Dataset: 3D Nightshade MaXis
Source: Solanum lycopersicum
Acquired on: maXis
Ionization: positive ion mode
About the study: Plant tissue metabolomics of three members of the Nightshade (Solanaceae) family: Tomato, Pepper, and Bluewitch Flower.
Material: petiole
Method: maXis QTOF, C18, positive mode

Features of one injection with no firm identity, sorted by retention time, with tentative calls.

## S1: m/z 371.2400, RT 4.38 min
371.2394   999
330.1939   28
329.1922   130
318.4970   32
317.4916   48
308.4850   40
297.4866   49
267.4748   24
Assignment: Ion C18H36NaO6+, likely [M+Na]+ of C18H36O6; structure open.

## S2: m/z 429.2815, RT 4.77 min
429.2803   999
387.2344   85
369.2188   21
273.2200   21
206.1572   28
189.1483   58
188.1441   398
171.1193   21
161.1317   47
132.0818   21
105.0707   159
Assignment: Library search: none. No confident formula. Mass differences fit C3H6 to 387.2344. Small ions: 132.0818 C9H10N+, 105.0707 C8H9+.

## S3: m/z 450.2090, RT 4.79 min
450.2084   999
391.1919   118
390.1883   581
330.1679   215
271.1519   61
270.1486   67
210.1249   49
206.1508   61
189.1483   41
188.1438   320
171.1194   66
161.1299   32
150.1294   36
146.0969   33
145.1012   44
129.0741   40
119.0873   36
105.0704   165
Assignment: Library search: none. No confident formula. Mass differences fit C2H4O2 to 390.1883, C6H12O6 to 270.1486. Small ions: 150.1294 C10H16N+.

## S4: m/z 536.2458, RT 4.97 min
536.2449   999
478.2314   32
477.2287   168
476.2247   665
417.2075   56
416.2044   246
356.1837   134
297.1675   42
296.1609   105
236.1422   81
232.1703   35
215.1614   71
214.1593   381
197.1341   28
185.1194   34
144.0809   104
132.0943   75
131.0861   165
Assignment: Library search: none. No confident formula. Mass differences fit C2H4O2 to 476.2247, C6H12O6 to 356.1837.

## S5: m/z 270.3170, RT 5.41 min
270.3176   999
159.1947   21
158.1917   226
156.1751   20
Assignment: Likely Dimethyldioctylammonium, CCCCCCCC[N+](C)(C)CCCCCCCC (C18H40N, [M]+). Estimated probability 0.83.
Structure candidates for C18H40N [M]+, most likely first: 83% Dimethyldioctylammonium, CCCCCCCC[N+](C)(C)CCCCCCCC; 17% none of these
Peak formulas, by exact mass: 270.3176: C18H40N+ (precursor); 158.1917: C10H24N+; 156.1751: C10H22N+

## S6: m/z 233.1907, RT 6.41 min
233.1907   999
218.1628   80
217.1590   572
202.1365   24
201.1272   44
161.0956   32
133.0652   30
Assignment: Ion C16H25O+, likely [M+H]+ of C16H24O; structure open. Estimated probability 0.80.
Structure candidates for C16H24O [M+H]+, most likely first: 10% 1-(3,5-ditert-butylphenyl)ethanone, CC(=O)c1cc(C(C)(C)C)cc(C(C)(C)C)c1; 90% none of these
Peak formulas, by exact mass: 233.1907: C16H25O+ (precursor); 217.1590: C15H21O+; 161.0956: C11H13O+; 133.0652: C9H9O+

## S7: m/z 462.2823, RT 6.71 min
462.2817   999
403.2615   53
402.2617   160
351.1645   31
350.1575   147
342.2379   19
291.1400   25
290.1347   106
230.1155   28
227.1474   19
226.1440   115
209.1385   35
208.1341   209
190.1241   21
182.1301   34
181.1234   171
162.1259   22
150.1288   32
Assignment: Ion formula probably C24H41NNaO6+. Estimated probability 0.62.
Peak formulas, by exact mass: 462.2817: C24H41NNaO6+ (precursor); 402.2617: C22H37NNaO4+; 350.1575: C16H25NNaO6+; 290.1347: C14H21NNaO4+; 230.1155: C12H17NNaO2+; 190.1241: C12H16NO+; 181.1234: C11H17O2+; 162.1259: C9H17NNa+; 150.1288: C10H16N+

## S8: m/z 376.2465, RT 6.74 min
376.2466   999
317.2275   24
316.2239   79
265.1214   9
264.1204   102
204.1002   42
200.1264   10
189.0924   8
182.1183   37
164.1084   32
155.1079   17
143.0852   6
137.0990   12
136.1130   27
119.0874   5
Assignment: Ion C20H35NNaO4+, likely [M+Na]+ of C20H35NO4; structure open. Estimated probability 0.72.
Peak formulas, by exact mass: 376.2466: C20H35NNaO4+ (precursor); 316.2239: C18H31NNaO2+; 264.1204: C12H19NNaO4+; 204.1002: C10H15NNaO2+; 200.1264: C8H19NNaO3+; 189.0924: C12H13O2+; 182.1183: C10H16NO2+; 164.1084: C10H14NO+; 155.1079: C9H15O2+; 136.1130: C9H14N+; 119.0874: C9H11+

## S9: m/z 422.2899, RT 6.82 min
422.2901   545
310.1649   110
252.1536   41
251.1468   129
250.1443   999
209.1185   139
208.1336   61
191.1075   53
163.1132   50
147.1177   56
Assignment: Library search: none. Candidate ion formulas, none certain: C24H40NO5+ (83% of fragment height). Under C24H40NO5+: fragments: 310.1649 C16H24NO5+, 250.1443 C14H20NO3+, 209.1185 C12H17O3+, 208.1336 C12H18NO2+, 191.1075 C12H15O2+, 163.1132 C11H15O+, 147.1177 C11H15+.

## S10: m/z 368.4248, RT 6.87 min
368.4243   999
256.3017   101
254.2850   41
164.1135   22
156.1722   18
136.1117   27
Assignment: Ion C25H54N+, likely [M]+ of C25H54N; structure open. Estimated probability 0.81.
Structure candidates for C25H54N [M]+, most likely first: 47% methyltrioctylammonium, CCCCCCCC[N+](C)(CCCCCCCC)CCCCCCCC; 53% none of these
Peak formulas, by exact mass: 368.4243: C25H54N+ (precursor); 256.3017: C17H38N+; 254.2850: C17H36N+

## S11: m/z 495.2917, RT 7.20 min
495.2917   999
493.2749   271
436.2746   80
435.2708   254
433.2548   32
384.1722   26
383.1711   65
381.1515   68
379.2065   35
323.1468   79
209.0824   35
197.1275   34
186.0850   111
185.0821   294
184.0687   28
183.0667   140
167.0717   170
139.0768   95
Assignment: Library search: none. Candidate ion formulas, none certain: C22H43N2O10+ (89% of fragment height). Mass differences fit C2H4O2 to 435.2708.

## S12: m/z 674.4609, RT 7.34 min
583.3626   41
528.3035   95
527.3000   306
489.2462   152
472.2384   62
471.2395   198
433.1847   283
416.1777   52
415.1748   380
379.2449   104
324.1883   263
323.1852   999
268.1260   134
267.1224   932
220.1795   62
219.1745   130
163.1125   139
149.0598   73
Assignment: Likely CC(C)(C)c1cc(CCC(=O)OCC(CO)(CO)COC(=O)CCc2cc(C(C)(C)C)c(O)c(C(C)(C)C)c2)cc(C(C)(C)C)c1O (C39H60O8, [M+NH4]+). Likely class: Benzene and substituted derivatives. Estimated probability 0.75.
Structure candidates for C39H60O8 [M+NH4]+, most likely first: 75% CC(C)(C)c1cc(CCC(=O)OCC(CO)(CO)COC(=O)CCc2cc(C(C)(C)C)c(O)c(C(C)(C)C)c2)cc(C(C)(C)C)c1O; 25% none of these
Peak formulas, by exact mass: 489.2462: C27H37O8+; 433.1847: C23H29O8+; 323.1852: C18H27O5+; 267.1224: C14H19O5+; 219.1745: C15H23O+ (piece *Cc1cc(C(C)(C)C)c(O)c(C(C)(C)C)c1); 163.1125: C11H15O+; 149.0598: C9H9O2+

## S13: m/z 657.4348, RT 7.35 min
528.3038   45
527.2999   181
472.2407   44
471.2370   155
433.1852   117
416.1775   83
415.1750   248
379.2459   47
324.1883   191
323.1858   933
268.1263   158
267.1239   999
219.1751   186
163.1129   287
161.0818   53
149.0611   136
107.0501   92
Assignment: Tentatively CC(C)(C)c1cc(CCC(=O)OCC(CO)(CO)COC(=O)CCc2cc(C(C)(C)C)c(O)c(C(C)(C)C)c2)cc(C(C)(C)C)c1O (C39H60O8, [M+H]+). Estimated probability 0.65.
Structure candidates for C39H60O8 [M+H]+, most likely first: 65% CC(C)(C)c1cc(CCC(=O)OCC(CO)(CO)COC(=O)CCc2cc(C(C)(C)C)c(O)c(C(C)(C)C)c2)cc(C(C)(C)C)c1O; 7% CC(C)(C)c1cc(CCC(=O)OCC(C)(COC(=O)CCc2cc(C(C)(C)C)c(O)c(C(C)(C)C)c2)C(O)O)cc(C(C)(C)C)c1O; 28% none of these
Peak formulas, by exact mass: 527.2999: C31H43O7+; 471.2370: C27H35O7+; 433.1852: C23H29O8+; 415.1750: C23H27O7+; 379.2459: C22H35O5+; 323.1858: C18H27O5+; 267.1239: C14H19O5+; 219.1751: C15H23O+; 163.1129: C11H15O+; 161.0818: C7H13O4+; 149.0611: C9H9O2+; 107.0501: C7H7O+

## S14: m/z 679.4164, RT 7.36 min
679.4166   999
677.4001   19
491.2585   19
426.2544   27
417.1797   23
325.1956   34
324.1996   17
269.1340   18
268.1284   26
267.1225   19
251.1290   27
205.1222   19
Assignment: Ion formula probably C39H60NaO8+. This scan alone may not settle the call. Estimated probability 0.72.
Structure candidates for C39H60O8 [M+Na]+, most likely first: 33% CC(C)(C)c1cc(CCC(=O)OCC(CO)(CO)COC(=O)CCc2cc(C(C)(C)C)c(O)c(C(C)(C)C)c2)cc(C(C)(C)C)c1O; 67% none of these

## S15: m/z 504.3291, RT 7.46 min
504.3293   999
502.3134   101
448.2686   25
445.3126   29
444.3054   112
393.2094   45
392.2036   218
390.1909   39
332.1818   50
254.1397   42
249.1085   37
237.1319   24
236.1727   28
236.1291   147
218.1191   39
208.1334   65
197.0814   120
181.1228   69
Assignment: Ion C27H47NNaO6+, likely [M+Na]+ of C27H47NO6; structure open. Estimated probability 0.71.
Peak formulas, by exact mass: 504.3293: C27H47NNaO6+ (precursor); 448.2686: C23H39NNaO6+; 392.2036: C19H31NNaO6+; 390.1909: C19H29NNaO6+; 332.1818: C17H27NNaO4+; 249.1085: C12H18NaO4+; 218.1191: C13H16NO2+

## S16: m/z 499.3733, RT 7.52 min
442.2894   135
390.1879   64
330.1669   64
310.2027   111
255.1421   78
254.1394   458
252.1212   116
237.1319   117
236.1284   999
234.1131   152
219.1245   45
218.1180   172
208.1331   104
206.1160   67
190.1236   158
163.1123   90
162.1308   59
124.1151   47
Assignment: Ion formula probably C27H51N2O6+. Estimated probability 0.61.
Peak formulas, by exact mass: 310.2027: C17H28NO4+; 254.1394: C13H20NO4+; 236.1284: C13H18NO3+; 234.1131: C13H16NO3+; 219.1245: C10H19O5+; 218.1180: C13H16NO2+; 208.1331: C12H18NO2+; 190.1236: C12H16NO+; 163.1123: C11H15O+

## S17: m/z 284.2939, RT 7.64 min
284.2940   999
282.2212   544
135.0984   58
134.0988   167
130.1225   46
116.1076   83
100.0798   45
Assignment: Ion formula probably C18H38NO+.

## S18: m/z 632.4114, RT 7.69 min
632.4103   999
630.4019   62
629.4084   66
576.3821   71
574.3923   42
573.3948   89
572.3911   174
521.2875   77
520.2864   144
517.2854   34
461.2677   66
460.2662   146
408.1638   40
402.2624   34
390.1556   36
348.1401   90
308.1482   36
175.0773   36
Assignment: Ion formula probably C34H59NNaO8+. Estimated probability 0.75.
Peak formulas, by exact mass: 632.4103: C34H59NNaO8+ (precursor); 572.3911: C32H55NNaO6+; 520.2864: C26H43NNaO8+; 517.2854: C27H42NaO8+; 460.2662: C24H39NNaO6+; 408.1638: C18H27NNaO8+; 390.1556: C18H25NNaO7+; 348.1401: C16H23NNaO6+; 175.0773: C11H11O2+

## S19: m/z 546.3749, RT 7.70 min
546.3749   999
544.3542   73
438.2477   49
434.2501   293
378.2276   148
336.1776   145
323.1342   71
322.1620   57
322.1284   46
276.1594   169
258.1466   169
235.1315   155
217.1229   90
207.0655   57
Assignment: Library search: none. Candidate ion formulas, none certain: C27H52N3O8+ (88% of fragment height).

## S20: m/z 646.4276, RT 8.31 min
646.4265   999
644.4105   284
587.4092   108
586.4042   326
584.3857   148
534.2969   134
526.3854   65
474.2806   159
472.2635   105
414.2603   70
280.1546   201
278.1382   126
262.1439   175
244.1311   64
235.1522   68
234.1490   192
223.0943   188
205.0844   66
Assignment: Ion C35H61NNaO8+, likely [M+Na]+ of C35H61NO8; structure open. This scan alone may not settle the call. Estimated probability 0.73.
Peak formulas, by exact mass: 646.4265: C35H61NNaO8+ (precursor); 526.3854: C31H53NNaO4+; 474.2806: C25H41NNaO6+; 244.1311: C13H19NNaO2+; 223.0943: C10H16NaO4+; 205.0844: C10H14NaO3+

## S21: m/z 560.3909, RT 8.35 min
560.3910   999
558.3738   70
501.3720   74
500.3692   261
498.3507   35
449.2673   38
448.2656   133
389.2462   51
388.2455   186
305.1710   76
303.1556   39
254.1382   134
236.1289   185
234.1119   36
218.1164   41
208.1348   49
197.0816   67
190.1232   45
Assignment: Ion C31H55NNaO6+, likely [M+Na]+ of C31H55NO6; structure open. Estimated probability 0.84.
Peak formulas, by exact mass: 560.3910: C31H55NNaO6+ (precursor); 500.3692: C29H51NNaO4+; 448.2656: C23H39NNaO6+; 388.2455: C21H35NNaO4+; 305.1710: C16H26NaO4+; 303.1556: C16H24NaO4+; 208.1348: C12H18NO2+; 197.0816: C10H13O4+

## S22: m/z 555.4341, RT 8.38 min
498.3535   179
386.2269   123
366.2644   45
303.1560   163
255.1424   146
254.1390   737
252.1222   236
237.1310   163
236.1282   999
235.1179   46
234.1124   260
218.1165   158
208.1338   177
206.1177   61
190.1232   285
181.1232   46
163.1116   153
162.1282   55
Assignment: Ion C31H59N2O6+, likely [M+NH4]+ of C31H55NO6; structure open. Another ion of the same compound would help confirm this. Estimated probability 0.76.
Peak formulas, by exact mass: 366.2644: C21H36NO4+; 303.1560: C13H23N2O6+; 254.1390: C13H20NO4+; 252.1222: C13H18NO4+; 236.1282: C13H18NO3+; 234.1124: C13H16NO3+; 208.1338: C12H18NO2+; 206.1177: C12H16NO2+; 190.1232: C12H16NO+; 181.1232: C11H17O2+; 163.1116: C11H15O+; 162.1282: C11H16N+

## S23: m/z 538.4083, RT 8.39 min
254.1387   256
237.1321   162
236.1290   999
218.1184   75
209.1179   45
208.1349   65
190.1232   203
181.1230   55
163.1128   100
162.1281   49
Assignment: Ion formula probably C31H56NO6+. Estimated probability 0.65.
Peak formulas, by exact mass: 254.1387: C13H20NO4+; 236.1290: C13H18NO3+; 218.1184: C13H16NO2+; 209.1179: C12H17O3+; 208.1349: C12H18NO2+; 190.1232: C12H16NO+; 181.1230: C11H17O2+; 163.1128: C11H15O+; 162.1281: C11H16N+

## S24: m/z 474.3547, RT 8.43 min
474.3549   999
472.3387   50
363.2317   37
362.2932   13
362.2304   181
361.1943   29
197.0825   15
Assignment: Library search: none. Candidate ion formulas, none certain: C24H48N3O6+ (71% of fragment height).

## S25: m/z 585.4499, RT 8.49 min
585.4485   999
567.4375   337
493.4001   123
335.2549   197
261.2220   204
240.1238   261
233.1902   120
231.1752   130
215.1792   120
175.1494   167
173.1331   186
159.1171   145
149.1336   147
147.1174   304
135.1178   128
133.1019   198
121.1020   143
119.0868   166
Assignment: Ion formula probably C37H61O5+. Estimated probability 0.54.
Structure candidates for C37H60O5 [M+H]+, most likely first: 10% C=C(C)C1CCC2(C(O)CC(=O)CC(=O)OCC)CCC3(C)C(CCC4C5(C)CCC(OC)C(C)(C)C5CCC43C)C12; 4% C=C(C)CC1CCC2(COC(=O)COCC)CCC3(C)C(CCC4C5(C)CCC(OC(C)=O)C(C)(C)C5CCC43C)C12; 86% none of these
Peak formulas, by exact mass: 585.4485: C37H61O5+ (precursor); 567.4375: C37H59O4+; 261.2220: C18H29O+; 233.1902: C16H25O+; 231.1752: C16H23O+; 215.1792: C16H23+; 175.1494: C13H19+; 173.1331: C13H17+; 159.1171: C12H15+; 149.1336: C11H17+; 147.1174: C11H15+; 135.1178: C10H15+; 133.1019: C10H13+; 121.1020: C9H13+; 119.0868: C9H11+
